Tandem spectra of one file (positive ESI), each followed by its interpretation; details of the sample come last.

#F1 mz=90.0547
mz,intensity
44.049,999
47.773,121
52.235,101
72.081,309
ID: Mass differences fit CH2O2 to 44.049. Tentatively Alanine, CC(N)C(=O)O (C3H7NO2, [M+H]+). Likely class: Carboxylic acids and derivatives. Estimated probability 0.51. RT 197 s. Collision energy 50.
Chance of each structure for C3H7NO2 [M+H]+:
51% Alanine, CC(N)C(=O)O
13% Sarcosine, CNCC(=O)O
36% other

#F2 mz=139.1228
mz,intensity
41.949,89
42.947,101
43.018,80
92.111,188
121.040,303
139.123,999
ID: Best ion formula, uncertain: C8H15N2+. RT 198 s. Collision energy 50.

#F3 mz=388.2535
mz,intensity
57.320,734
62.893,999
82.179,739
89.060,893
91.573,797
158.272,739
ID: Best ion formula, uncertain: C16H38NO9+. A better scan would help confirm this. Much of the strong signal is not assigned to this ion. RT 199 s. Collision energy 50.

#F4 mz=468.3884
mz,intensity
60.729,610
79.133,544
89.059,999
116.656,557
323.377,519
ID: Best ion formula, uncertain: C24H54NO7+. A better scan would help confirm this. Much of the strong signal is not assigned to this ion. RT 199 s. Collision energy 50.

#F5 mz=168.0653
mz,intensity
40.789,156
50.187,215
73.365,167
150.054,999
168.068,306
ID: Mass differences fit H2O to 150.054. C8H10NO3+; most likely C8H9NO3 as [M+H]+. No structure assigned. A better scan would help confirm this. Estimated probability 0.84. RT 198 s. Collision energy 50.
Chance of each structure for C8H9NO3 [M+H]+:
26% Pyridoxal, Cc1ncc(CO)c(C=O)c1O
74% other

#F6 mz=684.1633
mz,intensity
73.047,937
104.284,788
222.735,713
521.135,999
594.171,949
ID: Reads as siloxane background ion. A better scan would help confirm this. Estimated probability 0.93. RT 198 s. Collision energy 50.

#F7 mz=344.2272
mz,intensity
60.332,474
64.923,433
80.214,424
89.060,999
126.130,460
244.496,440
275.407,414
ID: Tentatively heptaethylene glycol, OCCOCCOCCOCCOCCOCCOCCO (C14H30O8, [M+NH4]+). Much of the strong signal is not assigned to this ion. RT 197 s. Collision energy 50.

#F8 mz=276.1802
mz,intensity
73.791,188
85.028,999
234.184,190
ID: Best ion formula, uncertain: C13H26NO5+. Estimated probability 0.83. RT 198 s. Collision energy 50.

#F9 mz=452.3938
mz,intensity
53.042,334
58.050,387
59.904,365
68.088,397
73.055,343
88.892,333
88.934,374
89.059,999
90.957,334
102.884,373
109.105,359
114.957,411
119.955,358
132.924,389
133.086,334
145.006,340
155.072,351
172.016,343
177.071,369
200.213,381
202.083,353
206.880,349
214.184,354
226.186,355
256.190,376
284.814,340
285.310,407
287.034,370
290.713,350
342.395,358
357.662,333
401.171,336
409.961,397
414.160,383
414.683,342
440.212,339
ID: Best ion formula, uncertain: C24H54NO6+. This spectrum alone may not be enough to confirm it. Much of the strong signal is not assigned to this ion. RT 198 s. Collision energy 50.

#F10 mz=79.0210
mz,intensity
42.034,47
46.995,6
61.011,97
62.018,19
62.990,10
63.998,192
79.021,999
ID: Mass differences fit H2O to 61.011. Fragment formulas: 62.990 CH3OS+, 61.011 C2H5S+. Likely Dimethyl sulfoxide, C[S+](C)[O-] (C2H6OS, [M+H]+). Estimated probability 0.89. RT 199 s. Collision energy 50.
Chance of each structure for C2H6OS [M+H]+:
89% Dimethyl sulfoxide, C[S+](C)[O-]
11% other

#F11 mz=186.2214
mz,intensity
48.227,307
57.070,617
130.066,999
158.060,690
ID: Best ion formula, uncertain: C12H28N+. Much of the strong signal is not assigned to this ion. The spectrum may be mixed. RT 197 s. Collision energy 50.

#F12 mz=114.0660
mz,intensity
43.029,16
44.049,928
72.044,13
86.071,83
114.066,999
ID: Fragments: 86.071 C3H8N3+, 44.049 C2H6N+. [M+H]+ of C4H7N3O; probably Creatinine, CN1CC(=O)NC1=N or a near isomer. Estimated probability 0.71. RT 200 s. Collision energy 50.
Chance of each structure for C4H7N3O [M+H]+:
49% Creatinine, CN1CC(=O)NC1=N
51% other

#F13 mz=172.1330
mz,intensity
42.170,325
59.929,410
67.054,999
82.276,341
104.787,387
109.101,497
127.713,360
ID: Composition C9H18NO2+; not identified further. Much of the strong signal is not assigned to this ion. RT 198 s. Collision energy 50.

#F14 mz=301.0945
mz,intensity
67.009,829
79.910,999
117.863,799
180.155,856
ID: Composition C14H18KN2O3+; not identified further. Another ion of the same compound would help confirm this. Much of the strong signal is not assigned to this ion. RT 199 s. Collision energy 50.

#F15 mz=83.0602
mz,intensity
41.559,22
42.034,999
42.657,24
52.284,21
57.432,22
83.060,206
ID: Composition C4H7N2+; not identified further. A better scan would help confirm this. Estimated probability 0.97. RT 199 s. Collision energy 50.

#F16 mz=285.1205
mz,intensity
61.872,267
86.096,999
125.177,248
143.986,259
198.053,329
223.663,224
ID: Composition C14H18N2NaO3+; not identified further. Another ion of the same compound would help confirm this. Estimated probability 0.98. RT 198 s. Collision energy 50.

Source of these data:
Species: Homo sapiens (uninfected)
Acquired on: Thermo Orbitrap Exploris 240
Material: red blood cells
Treatment: vehicle (DMSO)
Time: 12 h
Health: uninfected
Sample: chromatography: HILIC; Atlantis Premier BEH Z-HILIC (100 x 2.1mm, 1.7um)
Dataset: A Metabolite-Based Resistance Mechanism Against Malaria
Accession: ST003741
